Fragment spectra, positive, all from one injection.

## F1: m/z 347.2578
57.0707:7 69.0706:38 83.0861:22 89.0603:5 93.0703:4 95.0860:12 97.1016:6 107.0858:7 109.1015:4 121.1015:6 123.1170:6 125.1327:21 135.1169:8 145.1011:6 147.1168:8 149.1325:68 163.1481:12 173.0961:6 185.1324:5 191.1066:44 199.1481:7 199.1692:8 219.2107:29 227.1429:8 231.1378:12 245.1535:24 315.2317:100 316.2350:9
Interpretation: Fragments: 315.2317 C21H31O2+, 191.1066 C12H15O2+, 149.1325 C11H17+. Likely formula C22H34O3 ([M+H]+, ion C22H35O3+). Retention 59.0 min.
Structure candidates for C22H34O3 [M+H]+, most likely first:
  Volemolide, COC12CCC3(C)C(CCC3C(C)C=CC(C)C(C)C)C1=CC(=O)O2: 0.43
  COC(=O)C1=CC(=O)CCC2(C)C1CCC2C(C)C=CC(C)C(C)C: 0.06
  Demethylincisterol A5, CC(=CC(C)C1CCC2C3=CC(=O)OC3(O)CCC21C)C(C)C(C)C: 0.04
  other: 0.47

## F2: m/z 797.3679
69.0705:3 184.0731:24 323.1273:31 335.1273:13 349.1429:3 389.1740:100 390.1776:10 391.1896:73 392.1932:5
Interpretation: Ion formula probably C50H53O9+. Retention 59.1 min.

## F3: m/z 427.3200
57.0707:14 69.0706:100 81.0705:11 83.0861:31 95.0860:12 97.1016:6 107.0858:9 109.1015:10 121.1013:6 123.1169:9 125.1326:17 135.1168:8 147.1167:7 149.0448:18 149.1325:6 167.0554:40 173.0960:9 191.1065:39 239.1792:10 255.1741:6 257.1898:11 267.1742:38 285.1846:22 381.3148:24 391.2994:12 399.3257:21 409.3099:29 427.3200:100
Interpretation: Likely formula C28H42O3 ([M+H]+, ion C28H43O3+). Retention 59.3 min.
Structure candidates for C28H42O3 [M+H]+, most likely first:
  5,8-Epidioxyergosta-6,9(11),22-trien-3-ol, CC(C)C(C)C=CC(C)C1CCC2C34C=CC5(CC(O)CCC5(C)C3=CCC12C)OO4: 0.07
  CC(C)C(C)C=CC(C)C1CCC2C3C(=O)C4OC45CC(O)CCC5(C)C3=CCC12C: 0.06
  other: 0.87

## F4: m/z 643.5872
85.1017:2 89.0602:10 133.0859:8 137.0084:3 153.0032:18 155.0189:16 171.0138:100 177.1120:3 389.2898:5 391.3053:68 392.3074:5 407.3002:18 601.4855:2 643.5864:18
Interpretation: Fragments with one fitting formula: 133.0859 C6H13O3+, 89.0602 C4H9O2+. Retention 59.3 min.

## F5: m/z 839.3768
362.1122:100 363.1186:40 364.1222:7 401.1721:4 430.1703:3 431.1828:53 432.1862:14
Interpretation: Fragments: 431.1828 C25H28NaO5+, 401.1721 C24H26NaO4+, 363.1186 C29H15+. Ion formula probably C50H56NaO10+. Retention 59.4 min.

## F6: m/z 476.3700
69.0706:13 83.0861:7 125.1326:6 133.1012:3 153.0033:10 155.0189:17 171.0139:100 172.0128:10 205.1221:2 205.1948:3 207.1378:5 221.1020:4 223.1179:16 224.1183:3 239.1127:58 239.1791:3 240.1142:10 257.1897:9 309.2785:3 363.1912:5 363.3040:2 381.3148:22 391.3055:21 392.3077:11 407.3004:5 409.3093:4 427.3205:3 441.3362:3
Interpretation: Fragments with one fitting formula: 125.1326 C9H17+, 83.0861 C6H11+, 69.0706 C5H9+. Retention 59.5 min.

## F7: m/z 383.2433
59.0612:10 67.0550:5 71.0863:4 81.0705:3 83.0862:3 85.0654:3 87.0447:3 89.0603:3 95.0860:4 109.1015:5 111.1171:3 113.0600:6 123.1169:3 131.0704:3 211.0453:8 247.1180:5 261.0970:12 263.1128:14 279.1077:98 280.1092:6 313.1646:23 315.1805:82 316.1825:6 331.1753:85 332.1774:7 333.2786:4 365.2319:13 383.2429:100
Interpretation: Losses from the precursor: C5H8 to 315.1805. Fragments with one fitting formula: 113.0600 C6H9O2+, 109.1015 C8H13+, 67.0550 C5H7+. Retention 59.5 min.

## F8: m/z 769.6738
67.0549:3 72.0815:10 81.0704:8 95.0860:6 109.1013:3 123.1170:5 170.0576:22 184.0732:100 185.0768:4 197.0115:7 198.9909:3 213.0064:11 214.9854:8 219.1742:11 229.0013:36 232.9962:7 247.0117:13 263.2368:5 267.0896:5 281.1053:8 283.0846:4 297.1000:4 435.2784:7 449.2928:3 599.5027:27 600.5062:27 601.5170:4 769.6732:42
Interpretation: Fragments with one fitting formula: 95.0860 C7H11+, 81.0704 C6H9+, 72.0815 C4H10N+. Retention 59.5 min.

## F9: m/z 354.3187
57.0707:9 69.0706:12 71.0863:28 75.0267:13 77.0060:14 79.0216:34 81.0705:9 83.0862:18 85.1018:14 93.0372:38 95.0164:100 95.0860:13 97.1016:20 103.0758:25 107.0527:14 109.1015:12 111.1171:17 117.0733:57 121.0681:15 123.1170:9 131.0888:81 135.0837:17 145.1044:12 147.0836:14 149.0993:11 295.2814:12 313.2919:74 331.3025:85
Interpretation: Fragments with one fitting formula: 111.1171 C8H15+, 109.1015 C8H13+, 103.0758 C5H11O2+, 97.1016 C7H13+, 95.0860 C7H11+, 85.1018 C6H13+, 83.0862 C6H11+, 71.0863 C5H11+. Retention 59.7 min.

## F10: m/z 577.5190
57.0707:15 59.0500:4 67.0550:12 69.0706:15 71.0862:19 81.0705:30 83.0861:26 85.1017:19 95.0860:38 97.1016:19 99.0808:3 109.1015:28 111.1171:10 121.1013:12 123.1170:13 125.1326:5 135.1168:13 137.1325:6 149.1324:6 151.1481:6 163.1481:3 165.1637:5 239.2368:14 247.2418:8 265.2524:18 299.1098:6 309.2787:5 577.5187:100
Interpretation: Fragments: 109.1015 C8H13+, 95.0860 C7H11+, 83.0861 C6H11+, 81.0705 C6H9+. Ion formula probably C37H69O4+. Retention 59.7 min.

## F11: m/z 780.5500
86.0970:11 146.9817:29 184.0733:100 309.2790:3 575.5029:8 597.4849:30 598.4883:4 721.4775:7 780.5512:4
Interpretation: Fragment formulas: 721.4775 C39H71NaO8P+, 146.9817 C2H5NaO4P+, 86.0970 C5H12N+. Ion formula probably C42H80NNaO8P+. Likely class: Glycerophospholipids. Retention 59.8 min.

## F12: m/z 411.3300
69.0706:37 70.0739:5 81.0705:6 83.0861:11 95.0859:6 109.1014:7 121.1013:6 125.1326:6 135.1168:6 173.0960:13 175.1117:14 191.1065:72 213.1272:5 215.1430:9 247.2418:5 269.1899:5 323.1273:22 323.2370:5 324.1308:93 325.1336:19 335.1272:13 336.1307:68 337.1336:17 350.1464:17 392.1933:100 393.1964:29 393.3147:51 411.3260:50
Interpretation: Fragments with one fitting formula: 135.1168 C10H15+, 125.1326 C9H17+, 121.1013 C9H13+, 109.1014 C8H13+, 95.0859 C7H11+, 83.0861 C6H11+, 81.0705 C6H9+, 69.0706 C5H9+. Retention 59.8 min.

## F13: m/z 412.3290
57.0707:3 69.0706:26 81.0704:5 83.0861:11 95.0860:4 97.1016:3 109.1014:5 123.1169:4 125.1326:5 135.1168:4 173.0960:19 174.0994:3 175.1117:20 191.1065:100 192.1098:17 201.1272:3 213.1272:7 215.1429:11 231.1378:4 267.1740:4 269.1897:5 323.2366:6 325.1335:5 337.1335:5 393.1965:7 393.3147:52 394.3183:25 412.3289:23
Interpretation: Fragments with one fitting formula: 109.1014 C8H13+, 83.0861 C6H11+, 69.0706 C5H9+. Retention 59.9 min.

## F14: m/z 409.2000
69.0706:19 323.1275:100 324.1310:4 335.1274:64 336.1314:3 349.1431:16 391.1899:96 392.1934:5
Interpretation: Peaks explained: 349.1431 C22H21O4+, 323.1275 C20H19O4+, 69.0706 C5H9+. Likely formula C25H28O5 ([M+H]+, ion C25H29O5+). Retention 59.9 min.

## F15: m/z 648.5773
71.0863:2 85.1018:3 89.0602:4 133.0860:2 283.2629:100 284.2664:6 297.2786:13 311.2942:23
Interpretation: Candidate ion formulas, none certain: C37H78NO7+ (83% of fragment height). Assuming C37H78NO7+: fragment formulas: 311.2942 C20H39O2+, 297.2786 C19H37O2+, 283.2629 C18H35O2+. Retention 59.9 min.

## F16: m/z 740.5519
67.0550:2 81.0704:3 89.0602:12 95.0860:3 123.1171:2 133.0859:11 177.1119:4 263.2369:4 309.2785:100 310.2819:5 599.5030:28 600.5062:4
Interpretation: Likely formula C38H74O12 ([M+NH4]+, ion C38H78NO12+). Retention 60.0 min.

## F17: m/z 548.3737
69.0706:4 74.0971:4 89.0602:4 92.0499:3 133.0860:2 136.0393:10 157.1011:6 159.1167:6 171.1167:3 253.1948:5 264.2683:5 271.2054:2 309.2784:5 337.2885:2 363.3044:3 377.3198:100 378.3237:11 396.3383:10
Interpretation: Fragments with one fitting formula: 159.1167 C12H15+, 157.1011 C12H13+. Retention 60.0 min.

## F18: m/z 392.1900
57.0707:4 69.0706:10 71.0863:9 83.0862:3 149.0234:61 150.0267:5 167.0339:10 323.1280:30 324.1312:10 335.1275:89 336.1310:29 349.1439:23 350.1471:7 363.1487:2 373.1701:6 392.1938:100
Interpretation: Fragments with one fitting formula: 71.0863 C5H11+, 69.0706 C5H9+. Retention 60.1 min.

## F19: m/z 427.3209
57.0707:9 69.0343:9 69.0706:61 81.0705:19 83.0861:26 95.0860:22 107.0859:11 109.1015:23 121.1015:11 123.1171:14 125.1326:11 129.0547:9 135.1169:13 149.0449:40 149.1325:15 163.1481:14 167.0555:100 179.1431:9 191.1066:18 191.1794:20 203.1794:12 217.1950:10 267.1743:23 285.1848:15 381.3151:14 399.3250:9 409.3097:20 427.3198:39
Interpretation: Assigned ions: 83.0861 C6H11+, 69.0706 C5H9+. Ion formula probably C28H43O3+. Retention 60.2 min.

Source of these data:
Species: Aspergillus nidulans
Instrument: Q Exactive
Preparation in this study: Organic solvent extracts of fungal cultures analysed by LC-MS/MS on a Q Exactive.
This injection: strain: FGSC A4; extract: organic solvent extract; genotype: wild type
Title: Effect of HDAC inhibition on metabolome of Aspergillus nidulans and discovery of many aspercryptins
Tags: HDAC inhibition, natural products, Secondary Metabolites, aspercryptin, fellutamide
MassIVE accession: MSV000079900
